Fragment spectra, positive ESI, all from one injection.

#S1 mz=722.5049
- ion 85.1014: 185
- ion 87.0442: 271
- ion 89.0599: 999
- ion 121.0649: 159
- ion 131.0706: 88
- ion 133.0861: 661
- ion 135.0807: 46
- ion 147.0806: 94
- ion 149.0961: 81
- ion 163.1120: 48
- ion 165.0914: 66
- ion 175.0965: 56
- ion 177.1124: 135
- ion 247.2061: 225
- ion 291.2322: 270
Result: [M+NH4]+ of C37H68O12; a weak lead is CCCCCCCCCc1ccc(OCCOCCOCCOCCOCCOCCOCCOCCOCCOCCOCCO)cc1 or something close to it. Class: Phenol ethers. Eluted at 643 s.
Possible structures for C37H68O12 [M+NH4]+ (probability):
- CCCCCCCCCc1ccc(OCCOCCOCCOCCOCCOCCOCCOCCOCCOCCOCCO)cc1 (37%)
- CCCCCCC(C)(C)c1ccc(OCCOCCOCCOCCOCCOCCOCCOCCOCCOCCOCCO)cc1 (11%)
- CCC(C)CCC(CC)c1ccc(OCCOCCOCCOCCOCCOCCOCCOCCOCCOCCOCCO)cc1 (6%)
- none of these (46%)
Assigned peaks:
- 85.1014 C6H13+
- 87.0442 C4H7O2+
- 89.0599 C4H9O2+
- 121.0649 C8H9O+
- 131.0706 C6H11O3+
- 133.0861 C6H13O3+
- 135.0807 C9H11O+
- 147.0806 C10H11O+
- 149.0961 C10H13O+
- 163.1120 C11H15O+
- 165.0914 C10H13O2+
- 175.0965 C8H15O4+
- 177.1124 C8H17O4+
- 247.2061 C17H27O+
- 291.2322 C19H31O2+

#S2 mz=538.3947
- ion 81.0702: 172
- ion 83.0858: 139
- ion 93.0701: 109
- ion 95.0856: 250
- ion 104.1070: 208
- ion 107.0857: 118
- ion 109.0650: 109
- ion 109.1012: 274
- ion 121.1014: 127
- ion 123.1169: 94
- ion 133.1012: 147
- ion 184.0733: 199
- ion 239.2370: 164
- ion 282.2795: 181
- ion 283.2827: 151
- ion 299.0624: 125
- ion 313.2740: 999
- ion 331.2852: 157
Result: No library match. Tentative formulas, best first: C27H56NO9+ (87% of fragment height). By mass alone: 133.1012 C10H13+, 123.1169 C9H15+, 121.1014 C9H13+, 109.1012 C8H13+, 109.0650 C7H9O+, 107.0857 C8H11+, 104.1070 C5H14NO+, 95.0856 C7H11+, 93.0701 C7H9+, 83.0858 C6H11+, 81.0702 C6H9+. Often a marker: 104.1070 (choline); isomers are possible. Eluted at 643 s.

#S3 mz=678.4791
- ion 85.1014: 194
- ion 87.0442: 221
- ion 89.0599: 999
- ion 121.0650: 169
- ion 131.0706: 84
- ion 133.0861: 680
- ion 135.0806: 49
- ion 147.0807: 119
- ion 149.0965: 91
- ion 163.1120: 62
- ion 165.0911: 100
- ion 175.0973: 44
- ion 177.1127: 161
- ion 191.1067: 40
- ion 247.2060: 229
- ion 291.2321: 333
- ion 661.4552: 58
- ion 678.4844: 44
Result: [M+NH4]+ of C35H64O11; a weak lead is CCCCCCCCCc1ccc(OCCOCCOCCOCCOCCOCCOCCOCCOCCOCCO)cc1 or something close to it. Class: Phenol ethers. Eluted at 644 s.
Possible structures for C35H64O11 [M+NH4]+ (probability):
- CCCCCCCCCc1ccc(OCCOCCOCCOCCOCCOCCOCCOCCOCCOCCO)cc1 (18%)
- CCCCCCC(C)(C)c1ccc(OCCOCCOCCOCCOCCOCCOCCOCCOCCOCCO)cc1 (14%)
- CC(C)CC(C)CC(C)c1ccc(OCCOCCOCCOCCOCCOCCOCCOCCOCCOCCO)cc1 (6%)
- none of these (62%)
Assigned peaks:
- 85.1014 C6H13+
- 87.0442 C4H7O2+
- 89.0599 C4H9O2+
- 121.0650 C8H9O+
- 131.0706 C6H11O3+
- 133.0861 C6H13O3+
- 135.0806 C9H11O+
- 147.0807 C10H11O+
- 149.0965 C10H13O+
- 163.1120 C11H15O+
- 165.0911 C10H13O2+
- 175.0973 C8H15O4+
- 177.1127 C8H17O4+
- 191.1067 C12H15O2+
- 247.2060 C17H27O+
- 291.2321 C19H31O2+
- 678.4844 C35H68NO11+ (precursor)

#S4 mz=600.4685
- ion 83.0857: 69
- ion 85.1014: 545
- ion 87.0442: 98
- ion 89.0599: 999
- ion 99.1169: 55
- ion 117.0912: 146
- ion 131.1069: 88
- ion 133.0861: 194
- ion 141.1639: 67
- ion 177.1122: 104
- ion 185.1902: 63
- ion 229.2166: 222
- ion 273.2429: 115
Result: Likely Polidocanol, CCCCCCCCCCCCOCCOCCOCCOCCOCCOCCOCCOCCOCCO or a close isomer (C30H62O10, [M+NH4]+). Class: Organooxygen compounds. Eluted at 644 s.
Assigned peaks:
- 83.0857 C6H11+
- 85.1014 C6H13+
- 87.0442 C4H7O2+
- 89.0599 C4H9O2+
- 99.1169 C7H15+
- 117.0912 C6H13O2+
- 131.1069 C7H15O2+
- 133.0861 C6H13O3+
- 141.1639 C10H21+
- 177.1122 C8H17O4+
- 185.1902 C12H25O+
- 229.2166 C14H29O2+
- 273.2429 C16H33O3+

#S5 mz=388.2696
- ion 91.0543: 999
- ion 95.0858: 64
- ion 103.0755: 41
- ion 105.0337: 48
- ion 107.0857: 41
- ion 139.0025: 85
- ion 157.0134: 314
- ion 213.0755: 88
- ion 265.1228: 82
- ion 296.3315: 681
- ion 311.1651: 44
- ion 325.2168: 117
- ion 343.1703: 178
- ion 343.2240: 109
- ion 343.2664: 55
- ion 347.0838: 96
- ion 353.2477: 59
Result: C20H38NO6+; most likely C20H34O6 as [M+NH4]+. No structure assigned. Eluted at 646 s.
Assigned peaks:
- 91.0543 C7H7+
- 95.0858 C7H11+
- 103.0755 C5H11O2+
- 105.0337 C7H5O+
- 107.0857 C8H11+
- 157.0134 C6H5O5+
- 213.0755 C10H13O5+

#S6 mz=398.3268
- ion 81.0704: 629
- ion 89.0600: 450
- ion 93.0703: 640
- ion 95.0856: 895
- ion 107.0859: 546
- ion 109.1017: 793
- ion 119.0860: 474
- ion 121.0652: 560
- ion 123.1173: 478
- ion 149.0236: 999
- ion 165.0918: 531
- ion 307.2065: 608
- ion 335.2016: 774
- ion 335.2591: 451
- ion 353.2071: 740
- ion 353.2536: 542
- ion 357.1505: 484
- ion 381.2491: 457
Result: Tentative composition C23H44NO4+. Eluted at 646 s.
Assigned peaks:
- 81.0704 C6H9+
- 93.0703 C7H9+
- 95.0856 C7H11+
- 107.0859 C8H11+
- 109.1017 C8H13+
- 119.0860 C9H11+
- 121.0652 C8H9O+
- 123.1173 C9H15+
- 165.0918 C10H13O2+
- 335.2591 C21H35O3+ (loss of C2H9NO)

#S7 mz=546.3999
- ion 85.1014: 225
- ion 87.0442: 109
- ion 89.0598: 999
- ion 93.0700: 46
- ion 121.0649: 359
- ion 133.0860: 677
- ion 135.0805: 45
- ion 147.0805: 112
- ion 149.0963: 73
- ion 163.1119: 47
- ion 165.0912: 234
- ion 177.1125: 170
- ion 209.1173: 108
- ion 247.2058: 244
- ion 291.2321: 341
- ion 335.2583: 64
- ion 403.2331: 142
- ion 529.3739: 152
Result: [M+NH4]+ of C29H52O8; a weak lead is CCCCCCCCCc1ccc(OCCOCCOCCOCCOCCOCCOCCO)cc1 or something close to it. Class: Benzene and substituted derivatives. Eluted at 647 s.
Possible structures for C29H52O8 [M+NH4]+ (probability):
- CCCCCCCCCc1ccc(OCCOCCOCCOCCOCCOCCOCCO)cc1 (22%)
- CCCCCCC(C)(C)c1ccc(OCCOCCOCCOCCOCCOCCOCCO)cc1 (18%)
- none of these (60%)
Assigned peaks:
- 85.1014 C6H13+
- 87.0442 C4H7O2+
- 93.0700 C7H9+
- 121.0649 C8H9O+
- 135.0805 C9H11O+
- 147.0805 C10H11O+
- 149.0963 C10H13O+
- 163.1119 C11H15O+
- 165.0912 C10H13O2+
- 209.1173 C12H17O3+
- 247.2058 C17H27O+
- 291.2321 C19H31O2+
- 403.2331 C20H35O8+
- 529.3739 C29H53O8+ (loss of NH3)

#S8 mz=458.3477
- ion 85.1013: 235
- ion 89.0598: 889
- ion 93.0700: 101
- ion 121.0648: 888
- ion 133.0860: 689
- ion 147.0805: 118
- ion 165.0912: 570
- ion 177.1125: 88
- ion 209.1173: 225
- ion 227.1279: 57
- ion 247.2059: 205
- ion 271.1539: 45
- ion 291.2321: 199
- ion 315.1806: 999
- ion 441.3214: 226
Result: [M+NH4]+ of C25H44O6; a weak lead is CCCCCCCCCc1ccc(OCCOCCOCCOCCOCCO)cc1 or something close to it. Class: Benzene and substituted derivatives. Eluted at 647 s.
Possible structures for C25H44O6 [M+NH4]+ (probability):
- CCCCCCC(C)(C)c1ccc(OCCOCCOCCOCCOCCO)cc1 (28%)
- CCCCCCCCCc1ccc(OCCOCCOCCOCCOCCO)cc1 (14%)
- none of these (58%)
Assigned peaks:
- 85.1013 C6H13+
- 93.0700 C7H9+
- 121.0648 C8H9O+
- 147.0805 C10H11O+
- 165.0912 C10H13O2+
- 209.1173 C12H17O3+
- 227.1279 C12H19O4+
- 247.2059 C17H27O+
- 271.1539 C14H23O5+
- 315.1806 C16H27O6+
- 441.3214 C25H45O6+ (loss of NH3)

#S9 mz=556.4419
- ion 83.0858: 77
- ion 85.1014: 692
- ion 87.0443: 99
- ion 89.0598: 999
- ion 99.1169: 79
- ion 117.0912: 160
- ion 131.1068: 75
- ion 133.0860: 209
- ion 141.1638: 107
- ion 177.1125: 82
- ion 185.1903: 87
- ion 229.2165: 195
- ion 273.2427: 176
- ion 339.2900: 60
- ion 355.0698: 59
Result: [M+NH4]+ of C28H58O9; a weak lead is Octaethylene glycol monododecyl ether, CCCCCCCCCCCCOCCOCCOCCOCCOCCOCCOCCOCCO or something close to it. Class: Organooxygen compounds. Eluted at 647 s.
Assigned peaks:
- 83.0858 C6H11+
- 85.1014 C6H13+
- 87.0443 C4H7O2+
- 89.0598 C4H9O2+
- 99.1169 C7H15+
- 117.0912 C6H13O2+
- 131.1068 C7H15O2+
- 133.0860 C6H13O3+
- 141.1638 C10H21+
- 177.1125 C8H17O4+
- 185.1903 C12H25O+
- 229.2165 C14H29O2+
- 273.2427 C16H33O3+

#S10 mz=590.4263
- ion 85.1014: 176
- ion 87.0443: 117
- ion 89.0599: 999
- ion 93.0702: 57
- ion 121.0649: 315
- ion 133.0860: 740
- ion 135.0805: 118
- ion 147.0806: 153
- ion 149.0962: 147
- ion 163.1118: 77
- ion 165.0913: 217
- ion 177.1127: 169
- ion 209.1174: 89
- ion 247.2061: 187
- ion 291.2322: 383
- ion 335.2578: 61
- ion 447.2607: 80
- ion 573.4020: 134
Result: [M+NH4]+ of C31H56O9; a weak lead is CCCCCCCCCc1ccc(OCCOCCOCCOCCOCCOCCOCCOCCO)cc1 or something close to it. Class: Phenol ethers. Eluted at 647 s.
Possible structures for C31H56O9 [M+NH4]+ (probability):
- CCCCCCCCCc1ccc(OCCOCCOCCOCCOCCOCCOCCOCCO)cc1 (30%)
- CCCCCCC(C)(C)c1ccc(OCCOCCOCCOCCOCCOCCOCCOCCO)cc1 (20%)
- none of these (50%)
Assigned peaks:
- 85.1014 C6H13+
- 87.0443 C4H7O2+
- 93.0702 C7H9+
- 121.0649 C8H9O+
- 135.0805 C9H11O+
- 147.0806 C10H11O+
- 149.0962 C10H13O+
- 163.1118 C11H15O+
- 165.0913 C10H13O2+
- 209.1174 C12H17O3+
- 247.2061 C17H27O+
- 291.2322 C19H31O2+
- 573.4020 C31H57O9+ (loss of NH3)

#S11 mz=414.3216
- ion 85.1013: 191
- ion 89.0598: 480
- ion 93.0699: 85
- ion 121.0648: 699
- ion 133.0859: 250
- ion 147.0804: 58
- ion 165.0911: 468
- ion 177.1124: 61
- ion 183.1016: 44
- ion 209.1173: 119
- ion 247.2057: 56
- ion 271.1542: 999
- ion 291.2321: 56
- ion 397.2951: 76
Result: C23H44NO5+; most likely C23H40O5 as [M+NH4]+. No structure assigned. Eluted at 648 s.
Possible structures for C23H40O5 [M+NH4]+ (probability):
- CCCCCCC(C)(C)c1ccc(OCCOCCOCCOCCO)cc1 (30%)
- none of these (70%)
Assigned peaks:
- 85.1013 C6H13+
- 93.0699 C7H9+
- 121.0648 C8H9O+
- 147.0804 C10H11O+
- 165.0911 C10H13O2+
- 183.1016 C10H15O3+
- 209.1173 C12H17O3+
- 271.1542 C14H23O5+
- 397.2951 C23H41O5+ (loss of NH3)

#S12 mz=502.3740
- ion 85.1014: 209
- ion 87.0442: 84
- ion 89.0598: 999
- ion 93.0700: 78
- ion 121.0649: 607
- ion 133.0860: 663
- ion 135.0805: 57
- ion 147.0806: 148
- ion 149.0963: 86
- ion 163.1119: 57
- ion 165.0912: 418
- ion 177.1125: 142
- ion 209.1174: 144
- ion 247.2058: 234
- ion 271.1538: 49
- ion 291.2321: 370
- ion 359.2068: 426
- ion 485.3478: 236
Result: [M+NH4]+ of C27H48O7; a weak lead is CCCCCCCCCc1ccc(OCCOCCOCCOCCOCCOCCO)cc1 or something close to it. Class: Benzene and substituted derivatives. Eluted at 648 s.
Possible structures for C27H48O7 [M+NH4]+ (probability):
- CCCCCCC(C)(C)c1ccc(OCCOCCOCCOCCOCCOCCO)cc1 (21%)
- CCCCCCCCCc1ccc(OCCOCCOCCOCCOCCOCCO)cc1 (14%)
- none of these (65%)
Assigned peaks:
- 85.1014 C6H13+
- 87.0442 C4H7O2+
- 93.0700 C7H9+
- 121.0649 C8H9O+
- 135.0805 C9H11O+
- 147.0806 C10H11O+
- 149.0963 C10H13O+
- 163.1119 C11H15O+
- 165.0912 C10H13O2+
- 209.1174 C12H17O3+
- 247.2058 C17H27O+
- 271.1538 C14H23O5+
- 359.2068 C18H31O7+
- 485.3478 C27H49O7+ (loss of NH3)

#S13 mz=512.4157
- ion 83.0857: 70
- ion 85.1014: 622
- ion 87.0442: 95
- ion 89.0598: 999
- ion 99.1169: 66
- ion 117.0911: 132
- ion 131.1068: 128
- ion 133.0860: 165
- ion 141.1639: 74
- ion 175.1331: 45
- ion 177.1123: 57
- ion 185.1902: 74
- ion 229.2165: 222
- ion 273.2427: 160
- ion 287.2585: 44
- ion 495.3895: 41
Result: [M+NH4]+ of C26H54O8; a weak lead is Dodecylheptaglycol, CCCCCCCCCCCCOCCOCCOCCOCCOCCOCCOCCO or something close to it. Class: Organooxygen compounds. Eluted at 649 s.
Assigned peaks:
- 83.0857 C6H11+
- 85.1014 C6H13+
- 87.0442 C4H7O2+
- 89.0598 C4H9O2+
- 99.1169 C7H15+
- 117.0911 C6H13O2+
- 131.1068 C7H15O2+
- 133.0860 C6H13O3+
- 141.1639 C10H21+
- 175.1331 C9H19O3+
- 177.1123 C8H17O4+
- 185.1902 C12H25O+
- 229.2165 C14H29O2+
- 273.2427 C16H33O3+
- 495.3895 C26H55O8+ (loss of NH3)

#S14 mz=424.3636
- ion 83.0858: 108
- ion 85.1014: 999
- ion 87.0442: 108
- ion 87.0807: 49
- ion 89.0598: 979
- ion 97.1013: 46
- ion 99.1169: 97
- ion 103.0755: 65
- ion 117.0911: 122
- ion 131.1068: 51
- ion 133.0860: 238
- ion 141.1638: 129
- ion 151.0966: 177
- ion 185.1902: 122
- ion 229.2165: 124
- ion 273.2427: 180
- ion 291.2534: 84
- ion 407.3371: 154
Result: Likely Laureth-5, CCCCCCCCCCCCOCCOCCOCCOCCOCCO or a close isomer (C22H46O6, [M+NH4]+). Class: Organooxygen compounds. Eluted at 650 s.
Assigned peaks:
- 83.0858 C6H11+
- 85.1014 C6H13+
- 87.0442 C4H7O2+
- 87.0807 C5H11O+
- 97.1013 C7H13+
- 99.1169 C7H15+
- 103.0755 C5H11O2+
- 117.0911 C6H13O2+
- 131.1068 C7H15O2+
- 141.1638 C10H21+
- 151.0966 C6H15O4+
- 185.1902 C12H25O+
- 229.2165 C14H29O2+
- 291.2534 C16H35O4+
- 407.3371 C22H47O6+ (loss of NH3)

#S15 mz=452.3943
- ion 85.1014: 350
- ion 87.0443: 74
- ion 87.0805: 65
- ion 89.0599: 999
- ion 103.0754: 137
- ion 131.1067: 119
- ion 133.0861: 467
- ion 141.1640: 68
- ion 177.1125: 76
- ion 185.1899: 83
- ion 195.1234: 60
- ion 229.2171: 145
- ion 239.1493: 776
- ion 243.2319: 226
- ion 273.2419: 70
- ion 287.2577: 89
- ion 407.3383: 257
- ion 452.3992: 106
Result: [M+NH4]+ of C24H50O6; a weak lead is CCCCCCCCCCCCCCOCCOCCOCCOCCOCCO or something close to it. Class: Organooxygen compounds. Eluted at 654 s.
Possible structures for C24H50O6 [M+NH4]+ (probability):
- CCCCCCCCCCCCCCOCCOCCOCCOCCOCCO (64%)
- none of these (36%)
Assigned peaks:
- 85.1014 C6H13+
- 87.0443 C4H7O2+
- 87.0805 C5H11O+
- 103.0754 C5H11O2+
- 131.1067 C7H15O2+
- 141.1640 C10H21+
- 185.1899 C12H25O+
- 195.1234 C8H19O5+
- 229.2171 C14H29O2+
- 239.1493 C10H23O6+
- 243.2319 C15H31O2+
- 407.3383 C22H47O6+ (loss of C2H7N)
- 452.3992 C24H54NO6+ (precursor)

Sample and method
Source given for the study: environmental samples
MS platform: Q Exactive
Study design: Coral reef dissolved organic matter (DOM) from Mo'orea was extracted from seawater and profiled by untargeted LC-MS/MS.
Material: seawater DOM (PPL extract)
Setting: coral reef, Mo'orea
Method: Q Exactive LC-MS/MS, PPL extract
Title: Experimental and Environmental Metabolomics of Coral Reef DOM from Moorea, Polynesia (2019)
